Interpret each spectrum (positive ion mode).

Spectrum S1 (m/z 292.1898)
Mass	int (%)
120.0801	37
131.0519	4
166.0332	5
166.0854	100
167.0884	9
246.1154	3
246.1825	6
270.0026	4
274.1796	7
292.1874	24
Tentatively Phe-C8:0, CCCCCCCC(=O)NC(Cc1ccccc1)C(=O)O (C17H25NO3, [M+H]+). Elutes at 5.0 min.
Structure candidates for C17H25NO3 [M+H]+, most likely first: 53% Phe-C8:0, CCCCCCCC(=O)NC(Cc1ccccc1)C(=O)O; 47% other
Annotated peaks: m/z 120.0801 C8H10N+; m/z 166.0854 C9H12NO2+; m/z 246.1825 C16H24NO+ loss of CH2O2; m/z 274.1796 C17H24NO2+ loss of H2O; m/z 292.1874 C17H26NO3+ (precursor)

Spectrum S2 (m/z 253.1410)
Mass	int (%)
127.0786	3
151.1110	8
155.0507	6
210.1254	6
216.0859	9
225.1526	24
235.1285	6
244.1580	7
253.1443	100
The ion is C14H21O4+. A better scan would help confirm this. Elutes at 5.0 min.

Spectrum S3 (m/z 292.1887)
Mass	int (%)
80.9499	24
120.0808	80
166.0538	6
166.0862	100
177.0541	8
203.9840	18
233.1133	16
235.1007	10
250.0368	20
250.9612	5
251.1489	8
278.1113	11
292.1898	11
[M+H]+ of C17H25NO3; probably Phe-C8:0, CCCCCCCC(=O)NC(Cc1ccccc1)C(=O)O or a near isomer. Likely class: Carboxylic acids and derivatives. Elutes at 5.1 min.
Structure candidates for C17H25NO3 [M+H]+, most likely first: 36% Phe-C8:0, CCCCCCCC(=O)NC(Cc1ccccc1)C(=O)O; 3% CCC(C)CCCC(=O)NC(Cc1ccccc1)C(=O)O (in silico); 3% 2-(5,5-dimethylhexanoylamino)-3-phenylpropanoic acid, CC(C)(C)CCCC(=O)NC(Cc1ccccc1)C(=O)O; 58% other
Annotated peaks: m/z 120.0808 C8H10N+; m/z 166.0862 C9H12NO2+; m/z 177.0541 C10H9O3+; m/z 292.1898 C17H26NO3+ (precursor)

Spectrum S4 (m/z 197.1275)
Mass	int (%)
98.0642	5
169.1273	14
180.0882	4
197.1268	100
Tentative composition C10H17N2O2+. A better scan would help confirm this. Elutes at 5.4 min.

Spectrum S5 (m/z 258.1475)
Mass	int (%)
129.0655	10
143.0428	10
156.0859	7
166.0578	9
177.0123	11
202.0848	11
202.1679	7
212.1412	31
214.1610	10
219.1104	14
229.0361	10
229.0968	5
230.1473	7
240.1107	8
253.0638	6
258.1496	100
Tentative composition C16H20NO2+. A better scan would help confirm this. Elutes at 5.4 min.

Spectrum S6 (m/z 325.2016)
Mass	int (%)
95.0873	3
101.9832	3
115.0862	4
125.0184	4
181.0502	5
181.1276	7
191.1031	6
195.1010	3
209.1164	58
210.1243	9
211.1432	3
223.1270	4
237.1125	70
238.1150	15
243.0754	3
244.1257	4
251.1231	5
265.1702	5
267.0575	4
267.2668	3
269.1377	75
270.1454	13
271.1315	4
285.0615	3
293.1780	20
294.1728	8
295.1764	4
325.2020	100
C18H29O5+; most likely C18H28O5 as [M+H]+. No structure assigned. A better scan would help confirm this. Elutes at 5.6 min.
Annotated peaks: m/z 181.0502 C9H9O4+; m/z 209.1164 C12H17O3+; m/z 237.1125 C13H17O4+ loss of C5H12O; m/z 269.1377 C14H21O5+ loss of C4H8; m/z 325.2020 C18H29O5+ (precursor)

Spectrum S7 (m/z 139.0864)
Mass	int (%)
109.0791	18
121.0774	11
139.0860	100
The ion is C7H11N2O+. A better scan would help confirm this. Elutes at 5.6 min.

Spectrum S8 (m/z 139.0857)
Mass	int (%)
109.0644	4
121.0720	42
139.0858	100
The ion is C7H11N2O+. A better scan would help confirm this. Elutes at 5.7 min.

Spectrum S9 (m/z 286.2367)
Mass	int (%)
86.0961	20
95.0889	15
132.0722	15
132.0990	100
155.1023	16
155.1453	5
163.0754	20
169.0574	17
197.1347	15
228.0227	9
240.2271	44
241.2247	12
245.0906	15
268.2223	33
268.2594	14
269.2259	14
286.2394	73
C16H32NO3+; most likely C16H31NO3 as [M+H]+. No structure assigned. Much of the strong signal is not assigned to this ion. Elutes at 5.7 min.

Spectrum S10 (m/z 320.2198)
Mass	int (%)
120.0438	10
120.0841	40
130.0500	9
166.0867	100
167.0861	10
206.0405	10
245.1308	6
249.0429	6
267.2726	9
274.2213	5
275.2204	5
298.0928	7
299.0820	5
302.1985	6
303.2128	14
C19H30NO3+; most likely C19H29NO3 as [M+H]+. No structure assigned. A better scan would help confirm this. Elutes at 5.7 min.
Structure candidates for C19H29NO3 [M+H]+, most likely first: 14% Phe-C10:0, CCCCCCCCCC(=O)NC(Cc1ccccc1)C(=O)O; 7% 2-(3,7-dimethyloctanoylamino)-3-phenylpropanoic acid, CC(C)CCCC(C)CC(=O)NC(Cc1ccccc1)C(=O)O; 79% other
Annotated peaks: m/z 120.0438 C7H6NO+; m/z 130.0500 C5H8NO3+; m/z 166.0867 C9H12NO2+; m/z 167.0861 C13H11+

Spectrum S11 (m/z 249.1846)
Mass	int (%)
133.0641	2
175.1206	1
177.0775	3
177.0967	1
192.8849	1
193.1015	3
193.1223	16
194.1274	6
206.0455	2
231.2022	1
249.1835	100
Tentatively 3',5'-Bis(tert-butyl)-4'-hydroxyacetophenone, CC(=O)c1cc(C(C)(C)C)c(O)c(C(C)(C)C)c1 (C16H24O2, [M+H]+). A better scan would help confirm this. Elutes at 5.9 min.
Structure candidates for C16H24O2 [M+H]+, most likely first: 62% 3',5'-Bis(tert-butyl)-4'-hydroxyacetophenone, CC(=O)c1cc(C(C)(C)C)c(O)c(C(C)(C)C)c1; 38% other
Annotated peaks: m/z 133.0641 C9H9O+; m/z 193.1223 C12H17O2+ loss of C4H8; m/z 249.1835 C16H25O2+ (precursor)

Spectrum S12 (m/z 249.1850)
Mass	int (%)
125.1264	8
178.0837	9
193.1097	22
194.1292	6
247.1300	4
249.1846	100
Tentative composition C16H25O2+. A better scan would help confirm this. Elutes at 6.0 min.

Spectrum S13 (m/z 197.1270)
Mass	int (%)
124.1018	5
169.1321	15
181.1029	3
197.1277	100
C10H17N2O2+; most likely C10H16N2O2 as [M+H]+. No structure assigned. A better scan would help confirm this. Elutes at 6.0 min.
Annotated peaks: m/z 169.1321 C9H17N2O+ loss of CO; m/z 197.1277 C10H17N2O2+ (precursor)

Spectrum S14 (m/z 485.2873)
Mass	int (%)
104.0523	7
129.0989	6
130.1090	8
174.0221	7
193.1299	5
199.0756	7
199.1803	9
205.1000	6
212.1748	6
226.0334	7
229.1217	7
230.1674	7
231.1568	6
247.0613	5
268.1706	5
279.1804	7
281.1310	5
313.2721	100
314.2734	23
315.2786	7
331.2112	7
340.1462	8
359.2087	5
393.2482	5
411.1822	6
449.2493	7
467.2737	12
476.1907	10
Probably LPG 16:0, C22H45O9P, as [M+H]+. Elutes at 6.0 min.
Annotated peaks: m/z 199.0756 C13H11O2+; m/z 231.1568 C12H23O4+; m/z 279.1804 C13H27O6+; m/z 313.2721 C19H37O3+; m/z 331.2112 C17H31O6+; m/z 467.2737 C22H44O8P+ loss of H2O

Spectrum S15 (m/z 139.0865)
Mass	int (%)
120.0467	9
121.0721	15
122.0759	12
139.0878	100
The ion is C7H11N2O+. A better scan would help confirm this. Elutes at 6.2 min.

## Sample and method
Source: Staphylococcus pettenkoferi
Mass spectrometer: maXis
Study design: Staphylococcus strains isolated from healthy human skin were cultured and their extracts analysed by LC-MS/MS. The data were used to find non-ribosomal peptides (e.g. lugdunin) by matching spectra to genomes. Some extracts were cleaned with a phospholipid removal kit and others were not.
Medium: Tryptic Soy Broth
Setting: healthy human skin isolate
Extract: methanol
Material: bacterial culture supernatant extract
Title: Staphylococcus healthy skin isolates
